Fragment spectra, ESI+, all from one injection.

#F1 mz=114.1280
70.0659	100	C4H8N+ (loss of C3H8)
71.0863	54	C5H11+ (loss of C2H5N)
72.0451	25
59.0500	22
98.0969	18	C6H12N+ (loss of CH4)
53.0030	16
74.0970	16	C4H12N+ (loss of C3H4)
70.0739	15
55.0550	13	C4H7+ (loss of C3H9N)
69.0706	8	C5H9+ (loss of C2H7N)
Which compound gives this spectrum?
Ion formula probably C7H16N+. Confidence 0.67. Observed at 312 s.

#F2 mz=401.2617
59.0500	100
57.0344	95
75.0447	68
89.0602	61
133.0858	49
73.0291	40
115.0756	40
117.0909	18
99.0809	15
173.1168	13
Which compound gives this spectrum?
Small ions: 173.1168 C9H17O3+, 133.0858 C6H13O3+, 117.0909 C6H13O2+, 115.0756 C6H11O2+, 99.0809 C6H11O+. Commonly read as 133.0858 (polyethylene glycol unit), though other structures fit. Observed at 314 s.

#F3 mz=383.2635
59.0500	100	C3H7O+
57.0344	98	C3H5O+
75.0447	69	C3H7O2+
115.0756	35	C6H11O2+
73.0291	29	C3H5O2+
133.0858	27	C6H13O3+
117.0914	13	C6H13O2+
113.0600	13	C6H9O2+
97.0652	13	C6H9O+
99.0808	11	C6H11O+
What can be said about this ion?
C18H39O8+; most likely C18H38O8 as [M+H]+. No structure assigned. Class: Organooxygen compounds. Confidence 0.85. Observed at 314 s.

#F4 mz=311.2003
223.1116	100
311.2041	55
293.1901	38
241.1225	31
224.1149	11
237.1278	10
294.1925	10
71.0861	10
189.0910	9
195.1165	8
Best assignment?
Precursor loses H2O to 293.1901. Formula candidates: C21H27O2+ 0.95. Top candidate: [M+H]+ of C21H26O2. If C21H27O2+: fragment formulas: 293.1901 C21H25O+, 241.1225 C16H17O2+, 237.1278 C17H17O+, 223.1116 C16H15O+, 195.1165 C15H15+, 189.0910 C12H13O2+, 71.0861 C5H11+. Observed at 322 s.

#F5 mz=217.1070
142.9961	100
173.0810	69	C8H13O4+ (loss of C2H4O)
155.0702	65	C8H11O3+ (loss of C2H6O2)
95.0496	51	C6H7O+
111.0443	44	C6H7O2+
160.0223	42
217.1055	36	C10H17O5+ precursor
89.0602	20	C4H9O2+
105.0449	17
57.0707	14	C4H9+
Best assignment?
Ion formula probably C10H17O5+. Confidence 0.52. Observed at 322 s.

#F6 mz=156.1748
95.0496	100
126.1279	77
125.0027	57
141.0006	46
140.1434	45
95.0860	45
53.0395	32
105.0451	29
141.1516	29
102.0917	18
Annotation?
Ion formula probably C10H22N+. Much of the strong signal is not assigned to this ion. Observed at 327 s.

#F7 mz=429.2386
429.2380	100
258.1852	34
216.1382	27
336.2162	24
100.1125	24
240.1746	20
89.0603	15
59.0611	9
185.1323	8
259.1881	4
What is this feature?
Small ions: 100.1125 C6H14N+. Formula candidates: C24H33N2O5+ 0.26. Observed at 327 s.

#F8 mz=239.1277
198.1853	100
197.1730	54
161.0962	53	C11H13O+ (loss of C2H6O3)
89.0603	51	C4H9O2+
221.1170	37	C13H17O3+ (loss of H2O)
203.1059	31	C13H15O2+ (loss of 2 H2O)
85.0291	29	C4H5O2+
137.0961	28	C9H13O+
109.1015	27	C8H13+
199.1888	16
What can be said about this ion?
C13H19O4+; most likely C13H18O4 as [M+H]+. No structure assigned. Confidence 0.98. Observed at 329 s.

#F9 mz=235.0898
165.0481	100	C8H9N2S+ (loss of C4H6O)
235.0895	93	C12H15N2OS+ precursor
164.0403	24	C8H8N2S+•
86.0970	18
194.1543	12
81.0705	5	C6H9+
217.1059	4
166.0513	4
111.0442	4
100.1121	3
Identity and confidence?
Ion formula probably C12H15N2OS+. Confidence 0.64. Observed at 330 s.
Ranked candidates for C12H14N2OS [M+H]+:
- 37% 3-[(6-methyl-1H-benzimidazol-2-yl)sulfanyl]butan-2-one, CC(=O)C(C)Sc1nc2ccc(C)cc2[nH]1
- 63% not listed

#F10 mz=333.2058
275.1636	100	C17H23O3+ (loss of C3H6O)
207.1014	86	C12H15O3+
153.0909	46	C9H13O2+
107.0859	25	C8H11+
263.1643	22	C16H23O3+ (loss of C4H6O)
125.0963	21	C8H13O+
276.1678	19
109.1013	12	C8H13+
208.1048	10
257.1538	10	C17H21O2+ (loss of C3H8O2)
Which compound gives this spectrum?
Tentatively Cannabichromanon, CCCCCc1cc(O)c2c(c1)OC(C)(C)C(CCC(C)=O)C2=O or a related isomer (C20H28O4, [M+H]+). Class: Benzopyrans. Confidence 0.52. Observed at 335 s.
Ranked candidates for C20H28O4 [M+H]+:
- 47% Cannabichromanon, CCCCCc1cc(O)c2c(c1)OC(C)(C)C(CCC(C)=O)C2=O
- 53% not listed

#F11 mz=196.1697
69.0706	100	C5H9+
91.0547	38	C7H7+
158.0032	36
111.1172	35	C8H15+ (loss of C4H7NO)
125.0022	30
83.0861	29	C6H11+
57.0707	28	C4H9+
106.9922	28
140.9999	27
109.1017	27	C8H13+ (loss of C4H9NO)
Annotation?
Ion formula probably C12H22NO+. Confidence 0.85. Observed at 336 s.

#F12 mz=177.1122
149.0233	100
103.0393	83	C4H7O3+ (loss of C4H10O)
75.0448	13	C3H7O2+
57.0708	10	C4H9+
150.0268	9
59.0500	5	C3H7O+
125.0031	5
104.0429	4
88.0220	4
121.0497	3
Best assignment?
Ion formula probably C8H17O4+. This spectrum alone may not be enough to confirm it. Confidence 0.69. Observed at 338 s.
Ranked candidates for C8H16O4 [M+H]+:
- 4% methyl 2,2-diethoxypropanoate, CCOC(C)(OCC)C(=O)OC
- 3% butyl 2-(2-hydroxyethoxy)acetate, CCCCOC(=O)COCCO
- 3% (2-butoxyethoxy)acetic acid, CCCCOCCOCC(=O)O
- 90% not listed

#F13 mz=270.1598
270.1598	100	C16H20N3O+ precursor
255.1374	3	C15H17N3O+•
185.0822	1
254.1239	1
100.1123	1	C6H14N+
81.0706	1	C6H9+
What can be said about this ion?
Ion formula probably C16H20N3O+. Confidence 0.53. Observed at 341 s.

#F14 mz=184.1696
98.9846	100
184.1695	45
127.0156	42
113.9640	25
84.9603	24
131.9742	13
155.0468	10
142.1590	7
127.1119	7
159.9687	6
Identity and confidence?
Small ions: 142.1590 C9H20N+, 127.1119 C8H15O+. Observed at 342 s.

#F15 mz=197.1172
155.1066	100	C9H15O2+ (loss of C2H2O)
95.0861	80	C7H11+
84.0449	43
81.0705	43	C6H9+
What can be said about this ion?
C11H17O3+; most likely C11H16O3 as [M+H]+. No structure assigned. Confidence 0.83. Observed at 342 s.
Ranked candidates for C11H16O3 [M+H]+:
- 10% (2,4,4-trimethyl-6-oxocyclohexen-1-yl) acetate, CC(=O)OC1=C(C)CC(C)(C)CC1=O
- 5% (5-methoxy-3,3-dimethylcyclohexa-1,5-dien-1-yl) acetate, COC1=CC(OC(C)=O)=CC(C)(C)C1
- 85% not listed

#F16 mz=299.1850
193.0858	100
263.1638	69	C16H23O3+ (loss of 2 H2O)
151.0755	62	C9H11O2+
89.0602	45	C4H9O2+
139.0751	40	C8H11O2+
149.0230	39	C8H5O3+
113.0964	31	C7H13O+
151.0388	31	C8H7O3+
281.1738	30
133.0861	25	C6H13O3+
Best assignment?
C16H27O5+; most likely C16H26O5 as [M+H]+. No structure assigned. Confidence 0.96. Observed at 344 s.

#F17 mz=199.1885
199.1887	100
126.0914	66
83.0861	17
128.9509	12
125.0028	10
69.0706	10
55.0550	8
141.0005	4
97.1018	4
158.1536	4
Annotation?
Not annotated. Observed at 347 s.

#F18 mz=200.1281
126.0914	100	C7H12NO+ (loss of C3H6O2)
200.1280	33	C10H18NO3+ precursor
83.0861	20	C6H11+
128.9508	13
125.0028	12
146.9612	10
127.0951	7
55.0551	7	C4H7+
69.0706	6	C5H9+
141.0004	6
Which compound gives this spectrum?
C10H18NO3+; most likely C10H17NO3 as [M+H]+. No structure assigned. Confidence 0.82. Observed at 347 s.

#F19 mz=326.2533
59.0500	100	C3H7O+
117.0912	27	C6H13O2+
98.9846	14
57.0344	11	C3H5O+
178.0861	6
270.0787	5
100.1124	5
89.0602	4
131.0492	4
60.0533	3
What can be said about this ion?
[M+NH4]+ of C15H32O6; best candidate, uncertain: PPG (5), CC(O)COC(C)COC(C)COC(C)COC(C)CO. Confidence 0.67. Observed at 350 s.
Ranked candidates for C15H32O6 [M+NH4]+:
- 67% PPG (5), CC(O)COC(C)COC(C)COC(C)COC(C)CO
- 9% OCCCOCCCOCCCOCCCOCCCO
- 3% CC(O)COCC(C)OC(C)COCC(C)OC(C)CO
- 21% not listed

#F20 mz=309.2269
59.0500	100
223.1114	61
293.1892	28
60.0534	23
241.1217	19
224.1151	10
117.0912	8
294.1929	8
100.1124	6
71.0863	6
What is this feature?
Ion formula probably C15H33O6+. Much of the strong signal is not assigned to this ion. Observed at 351 s.

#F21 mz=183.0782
98.9845	100	H4O4P+ (loss of C6H12)
113.9639	63
127.0155	47	C2H8O4P+ (loss of C4H8)
131.9743	42
159.9690	17
142.1587	14
155.0468	12	C4H12O4P+ (loss of C2H4)
141.9585	11
72.9378	9
142.1225	9
Identity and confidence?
[M+H]+ of C6H15O4P, probably Triethyl phosphate, CCOP(=O)(OCC)OCC. Class: Organic phosphoric acids and derivatives. This scan alone may not settle the call. Confidence 0.85. Observed at 353 s.
Ranked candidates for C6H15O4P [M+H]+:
- 85% Triethyl phosphate, CCOP(=O)(OCC)OCC
- 15% not listed

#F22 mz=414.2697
141.0910	100	C8H13O2+
103.0393	15	C4H7O3+
100.1124	13
69.0707	12	C5H9+
89.0603	12	C4H9O2+
59.0613	11
142.0945	8
115.0757	6	C6H11O2+
133.0861	5	C6H13O3+
159.1012	3
Annotation?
C18H40NO9+; most likely C18H36O9 as [M+NH4]+. No structure assigned. Confidence 0.90. Observed at 356 s.

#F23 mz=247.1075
247.1081	100	C13H15N2O3+ precursor
229.0977	39	C13H13N2O2+ (loss of H2O)
230.1006	4
229.1205	4
187.1122	2
211.1101	2
107.0856	2	C8H11+
50.0805	1
55.0727	1
Best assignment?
C13H15N2O3+; most likely C13H14N2O3 as [M+H]+. No structure assigned. Confidence 0.70. Observed at 360 s.

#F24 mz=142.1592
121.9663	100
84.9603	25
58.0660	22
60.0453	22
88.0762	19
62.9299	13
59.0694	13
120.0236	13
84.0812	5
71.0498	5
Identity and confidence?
Ion formula probably C9H20N+. This spectrum alone may not be enough to confirm it. Much of the strong signal is not assigned to this ion. Observed at 362 s.

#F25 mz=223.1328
149.0233	100
97.0288	48	C5H5O2+
58.0660	38
165.0541	36	C9H9O3+ (loss of C4H10)
113.9641	33
93.0705	31	C7H9+
181.0864	30	C10H13O3+ (loss of C3H6)
159.9689	28
95.0860	25	C7H11+
121.0649	24	C8H9O+
What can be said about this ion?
C13H19O3+; most likely C13H18O3 as [M+H]+. No structure assigned. Confidence 0.85. Observed at 363 s.

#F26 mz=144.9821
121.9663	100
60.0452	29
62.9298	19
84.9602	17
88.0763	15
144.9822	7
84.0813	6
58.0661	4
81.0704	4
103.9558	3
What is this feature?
Reads as iron adduct ion (FeC3H7NO2+). Confidence 0.97. Observed at 364 s.

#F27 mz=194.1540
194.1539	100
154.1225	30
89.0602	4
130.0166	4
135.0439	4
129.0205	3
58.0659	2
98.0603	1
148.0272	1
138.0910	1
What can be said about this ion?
Formula candidates: C12H20NO+ 0.51. Top candidate: [M+H]+ of C12H19NO. If C12H20NO+: fragments: 154.1225 C9H16NO+, 98.0603 C5H8NO+, 58.0659 C3H8N+. Observed at 365 s.

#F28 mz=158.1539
158.1539	100	C9H20NO+ precursor
95.0496	35
126.1278	28	C8H16N+ (loss of CH4O)
95.0860	18	C7H11+ (loss of C2H9NO)
140.1432	18	C9H18N+ (loss of H2O)
141.0005	16
125.0026	15
141.1515	12
105.0452	12
53.0395	11	C4H5+
Identity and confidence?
Ion formula probably C9H20NO+. Confidence 0.59. Observed at 366 s.

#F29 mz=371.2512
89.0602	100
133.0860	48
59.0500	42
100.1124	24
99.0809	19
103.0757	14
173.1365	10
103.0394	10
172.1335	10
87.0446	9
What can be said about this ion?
Small ions: 172.1335 C9H18NO2+, 133.0860 C6H13O3+, 103.0757 C5H11O2+, 103.0394 C4H7O3+, 100.1124 C6H14N+, 99.0809 C6H11O+. Commonly read as 133.0860 (polyethylene glycol unit), though other structures fit. Observed at 366 s.

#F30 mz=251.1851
89.0602	100	C4H9O2+ from *CCOCCO
57.0708	22	C4H9+ from *CCCC
101.0965	14	C6H13O+ from *CCOCCCC
55.0552	13	C4H7+
133.0859	12	C6H13O3+ from *CCOCCOCCO
59.0500	10	C3H7O+
90.0636	6
73.0654	5	C4H9O+ from *OCCCC
83.0862	5	C6H11+
107.0706	4	C4H11O3+ from *OCCOCCO
What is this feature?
[M+H]+ of C12H26O5, probably Tetraethyleneglycol monobutyl ether, CCCCOCCOCCOCCOCCO. Confidence 0.79. Observed at 367 s.
Ranked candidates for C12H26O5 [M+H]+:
- 79% Tetraethyleneglycol monobutyl ether, CCCCOCCOCCOCCOCCO
- 21% not listed

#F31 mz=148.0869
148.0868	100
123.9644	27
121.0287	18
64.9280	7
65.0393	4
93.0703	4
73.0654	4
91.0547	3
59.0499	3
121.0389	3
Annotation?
Ion formula probably C8H10N3+. This spectrum alone may not be enough to confirm it. Observed at 370 s.

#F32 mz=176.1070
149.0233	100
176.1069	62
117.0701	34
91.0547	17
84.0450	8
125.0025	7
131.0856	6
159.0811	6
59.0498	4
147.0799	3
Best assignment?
Ion formula probably C11H14NO+. Observed at 374 s.

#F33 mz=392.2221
392.2211	100	C25H30NO3+ precursor
89.0602	96
164.1434	91	C11H18N+
149.0233	58	C8H5O3+
182.1540	35	C11H20NO+
133.0860	31
71.0863	24	C5H11+
57.0708	21	C4H9+
59.0613	18
99.0808	15	C6H11O+
Annotation?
Tentatively Trospium, O=C(OC1CC2CCC(C1)[N+]21CCCC1)C(O)(c1ccccc1)c1ccccc1 or a related isomer (C25H30NO3, [M]+). Confidence 0.69. Observed at 375 s.
Ranked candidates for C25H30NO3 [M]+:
- 25% Trospium, O=C(OC1CC2CCC(C1)[N+]21CCCC1)C(O)(c1ccccc1)c1ccccc1
- 75% not listed

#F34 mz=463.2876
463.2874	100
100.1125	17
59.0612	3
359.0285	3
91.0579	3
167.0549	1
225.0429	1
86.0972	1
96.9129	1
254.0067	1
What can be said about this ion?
Composition C21H44NaO9+; not identified further. Another ion of the same compound would help confirm this. Observed at 381 s.

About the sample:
Organism listed for the study: Water
Method: in-house method, reversed-phase LC-HRMS
Material: river water passive sampler extract
Tags: Network
Accession: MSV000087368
